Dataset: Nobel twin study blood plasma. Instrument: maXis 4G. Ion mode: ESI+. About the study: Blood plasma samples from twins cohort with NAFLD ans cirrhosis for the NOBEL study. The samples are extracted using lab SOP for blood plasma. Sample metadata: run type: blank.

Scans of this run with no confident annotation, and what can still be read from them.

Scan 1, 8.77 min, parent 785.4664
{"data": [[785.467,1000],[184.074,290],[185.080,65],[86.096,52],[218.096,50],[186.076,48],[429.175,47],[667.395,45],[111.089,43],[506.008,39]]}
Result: No formula scored well. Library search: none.

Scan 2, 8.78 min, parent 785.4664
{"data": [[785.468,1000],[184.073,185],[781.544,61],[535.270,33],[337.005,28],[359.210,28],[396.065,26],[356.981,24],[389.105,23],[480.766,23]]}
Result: No formula scored well. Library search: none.

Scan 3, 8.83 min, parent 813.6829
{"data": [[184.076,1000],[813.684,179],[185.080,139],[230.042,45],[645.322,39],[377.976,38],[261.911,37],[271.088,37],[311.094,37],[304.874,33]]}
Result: Ion C47H94N2O6P+, likely [M+H]+ of C47H93N2O6P; structure open. Likely class: Sphingolipids.
Peak formulas, by exact mass: 813.684 = C47H94N2O6P+ precursor; 184.076 = C12H10NO+

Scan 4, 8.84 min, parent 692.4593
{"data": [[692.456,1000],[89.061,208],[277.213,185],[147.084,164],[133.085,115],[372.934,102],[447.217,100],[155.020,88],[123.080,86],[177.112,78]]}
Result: Tentative composition C35H66NO12+. The call may need more than this one scan.

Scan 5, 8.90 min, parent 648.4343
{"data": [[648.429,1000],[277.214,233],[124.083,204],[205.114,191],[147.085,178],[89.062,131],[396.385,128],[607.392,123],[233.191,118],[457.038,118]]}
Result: Tentative composition C33H62NO11+. The call may need more than this one scan.

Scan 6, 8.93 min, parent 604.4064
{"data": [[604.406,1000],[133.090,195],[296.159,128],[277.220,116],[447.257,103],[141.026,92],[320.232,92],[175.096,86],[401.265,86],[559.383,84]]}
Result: Losses from the precursor: CH3NO to 559.383. No formula scored well. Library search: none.

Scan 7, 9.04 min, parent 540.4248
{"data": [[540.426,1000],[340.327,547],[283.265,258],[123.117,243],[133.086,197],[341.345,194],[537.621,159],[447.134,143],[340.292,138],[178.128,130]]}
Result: Tentative composition C31H58NO6+. This scan alone may not settle the call. Much of the strong signal is not assigned to this ion.

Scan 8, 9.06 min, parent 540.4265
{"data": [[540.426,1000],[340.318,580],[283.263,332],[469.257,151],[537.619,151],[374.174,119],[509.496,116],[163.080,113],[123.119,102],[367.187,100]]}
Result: Tentative composition C31H58NO6+. This scan alone may not settle the call.
